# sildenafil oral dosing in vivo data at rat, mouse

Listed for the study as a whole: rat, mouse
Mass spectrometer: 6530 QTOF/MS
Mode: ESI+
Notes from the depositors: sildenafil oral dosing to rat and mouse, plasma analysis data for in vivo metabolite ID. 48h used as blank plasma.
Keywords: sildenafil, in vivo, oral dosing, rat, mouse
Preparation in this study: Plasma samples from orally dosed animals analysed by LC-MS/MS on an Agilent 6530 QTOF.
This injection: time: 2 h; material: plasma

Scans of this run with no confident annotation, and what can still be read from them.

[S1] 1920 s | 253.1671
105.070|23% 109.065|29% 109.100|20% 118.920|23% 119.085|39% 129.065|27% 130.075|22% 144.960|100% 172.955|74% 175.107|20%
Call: By mass alone: 119.085 C9H11+, 105.070 C8H9+.

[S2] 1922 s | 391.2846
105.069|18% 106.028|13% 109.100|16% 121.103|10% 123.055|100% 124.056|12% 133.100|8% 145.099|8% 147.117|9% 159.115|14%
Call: Ion formula C24H39O4+; adduct and structure open. A better scan would help confirm this. Some main peaks are unassigned, so the spectrum may be mixed.

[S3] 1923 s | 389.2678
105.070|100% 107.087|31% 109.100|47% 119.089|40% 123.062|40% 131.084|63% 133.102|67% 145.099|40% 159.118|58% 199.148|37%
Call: Best ion formula, uncertain: C24H37O4+. This ion alone may not settle the call.

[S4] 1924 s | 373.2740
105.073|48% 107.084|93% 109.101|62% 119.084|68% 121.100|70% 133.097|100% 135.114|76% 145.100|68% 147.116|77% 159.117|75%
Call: Ion formula C24H37O3+; adduct and structure open. Some main peaks are unassigned, so the spectrum may be mixed.

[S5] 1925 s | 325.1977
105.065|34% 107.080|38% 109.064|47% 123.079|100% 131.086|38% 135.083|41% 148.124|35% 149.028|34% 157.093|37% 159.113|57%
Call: By mass alone: 131.086 C10H11+, 105.065 C3H9N2O2+.

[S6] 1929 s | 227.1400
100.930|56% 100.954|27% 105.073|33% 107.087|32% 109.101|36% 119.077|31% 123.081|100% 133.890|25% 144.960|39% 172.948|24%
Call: Best ion formula, uncertain: C11H19N2O3+. Some main peaks are unassigned, so the spectrum may be mixed.

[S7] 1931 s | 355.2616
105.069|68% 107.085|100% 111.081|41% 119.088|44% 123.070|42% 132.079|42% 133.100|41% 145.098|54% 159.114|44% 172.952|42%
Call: By mass alone: 107.085 C8H11+.

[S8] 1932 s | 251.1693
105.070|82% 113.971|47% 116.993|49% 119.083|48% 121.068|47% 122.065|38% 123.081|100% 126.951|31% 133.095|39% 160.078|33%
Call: No annotation.

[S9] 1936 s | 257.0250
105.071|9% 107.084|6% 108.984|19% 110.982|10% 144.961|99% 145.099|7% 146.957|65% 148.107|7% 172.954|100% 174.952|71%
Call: Reads as inorganic or metal-containing ion. Confidence 0.80.

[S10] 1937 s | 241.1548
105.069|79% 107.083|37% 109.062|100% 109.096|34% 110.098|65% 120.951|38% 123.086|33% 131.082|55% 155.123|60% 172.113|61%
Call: Ion formula C12H21N2O3+; adduct and structure open. A better scan would help confirm this. Some main peaks are unassigned, so the spectrum may be mixed.

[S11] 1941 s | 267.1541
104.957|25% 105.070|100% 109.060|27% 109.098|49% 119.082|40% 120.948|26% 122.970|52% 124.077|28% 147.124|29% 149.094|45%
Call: By mass alone: 147.124 C5H15N4O+, 124.077 C7H10NO+, 105.070 C8H9+.

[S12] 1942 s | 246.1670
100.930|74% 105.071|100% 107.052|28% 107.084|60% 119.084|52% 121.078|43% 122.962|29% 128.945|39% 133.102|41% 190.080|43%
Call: Not annotated.

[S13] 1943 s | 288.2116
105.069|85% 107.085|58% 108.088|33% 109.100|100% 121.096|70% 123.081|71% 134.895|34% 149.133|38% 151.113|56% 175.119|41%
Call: Unassigned.

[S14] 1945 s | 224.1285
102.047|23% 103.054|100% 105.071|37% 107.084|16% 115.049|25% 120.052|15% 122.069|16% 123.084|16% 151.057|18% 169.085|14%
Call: Ion formula C12H18NO3+; adduct and structure open. Some main peaks are unassigned, so the spectrum may be mixed.

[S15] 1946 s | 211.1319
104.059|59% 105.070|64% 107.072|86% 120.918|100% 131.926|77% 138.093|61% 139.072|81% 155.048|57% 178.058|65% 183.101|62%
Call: Mass differences fit C2H4 to 183.101. By mass alone: 105.070 C8H9+.

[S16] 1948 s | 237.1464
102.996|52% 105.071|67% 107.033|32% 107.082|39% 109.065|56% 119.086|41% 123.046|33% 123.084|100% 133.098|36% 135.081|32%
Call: Unknown.

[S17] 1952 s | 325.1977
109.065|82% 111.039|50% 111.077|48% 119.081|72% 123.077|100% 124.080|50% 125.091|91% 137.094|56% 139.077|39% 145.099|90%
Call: By mass alone: 119.081 C4H11N2O2+, 109.065 C7H9O+.

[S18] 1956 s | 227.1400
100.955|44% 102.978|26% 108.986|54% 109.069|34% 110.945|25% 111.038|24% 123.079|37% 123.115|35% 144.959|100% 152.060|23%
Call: No annotation.

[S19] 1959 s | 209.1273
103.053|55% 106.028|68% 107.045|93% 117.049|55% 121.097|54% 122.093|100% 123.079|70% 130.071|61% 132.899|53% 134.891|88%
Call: By mass alone: 121.097 C4H13N2O2+.

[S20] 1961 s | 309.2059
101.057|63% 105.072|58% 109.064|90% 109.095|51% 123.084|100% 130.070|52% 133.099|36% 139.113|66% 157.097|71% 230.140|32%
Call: Best ion formula, uncertain: C18H29O4+. Some main peaks are unassigned, so the spectrum may be mixed.

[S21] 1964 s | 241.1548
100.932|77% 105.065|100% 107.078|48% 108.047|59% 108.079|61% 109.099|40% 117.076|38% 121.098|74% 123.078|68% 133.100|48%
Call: Best ion formula, uncertain: C12H21N2O3+. A better scan would help confirm this. Some main peaks are unassigned, so the spectrum may be mixed.

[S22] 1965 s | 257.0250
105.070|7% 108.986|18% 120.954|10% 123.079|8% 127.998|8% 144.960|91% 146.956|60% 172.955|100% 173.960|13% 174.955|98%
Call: Reads as inorganic or metal-containing ion. Confidence 0.80.

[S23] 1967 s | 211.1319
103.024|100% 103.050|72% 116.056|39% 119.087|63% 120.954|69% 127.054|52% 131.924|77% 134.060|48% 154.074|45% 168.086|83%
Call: Not annotated.

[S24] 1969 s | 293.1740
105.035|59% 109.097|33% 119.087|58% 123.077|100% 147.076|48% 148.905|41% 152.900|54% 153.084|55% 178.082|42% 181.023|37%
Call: Best ion formula, uncertain: C17H25O4+. A better scan would help confirm this. Some main peaks are unassigned, so the spectrum may be mixed.

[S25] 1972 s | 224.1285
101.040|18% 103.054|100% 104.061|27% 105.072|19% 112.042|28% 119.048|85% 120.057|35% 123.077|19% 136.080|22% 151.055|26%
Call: Best ion formula, uncertain: C12H18NO3+.

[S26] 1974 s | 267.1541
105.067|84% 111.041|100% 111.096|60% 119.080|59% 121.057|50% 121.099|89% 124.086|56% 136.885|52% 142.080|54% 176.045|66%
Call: By mass alone: 124.086 C6H10N3+.

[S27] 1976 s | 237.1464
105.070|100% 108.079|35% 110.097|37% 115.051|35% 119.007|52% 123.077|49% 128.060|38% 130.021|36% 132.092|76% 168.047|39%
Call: By mass alone: 105.070 C8H9+.

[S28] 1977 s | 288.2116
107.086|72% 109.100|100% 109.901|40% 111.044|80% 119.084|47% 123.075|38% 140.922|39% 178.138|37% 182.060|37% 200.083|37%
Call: No annotation.

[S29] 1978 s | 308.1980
107.086|53%[C8H11+] 117.071|23% 123.080|100% 137.064|16% 138.061|16% 171.119|18% 175.106|18% 196.134|40%[C11H18NO2+] 197.133|24%[C15H17+] 197.166|16%[C11H21N2O+]
Call: Best ion formula, uncertain: C16H26N3O3+. Confidence 0.69.

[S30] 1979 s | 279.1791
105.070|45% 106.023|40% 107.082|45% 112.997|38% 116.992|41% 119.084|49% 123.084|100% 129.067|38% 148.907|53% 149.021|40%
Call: By mass alone: 105.070 C8H9+.
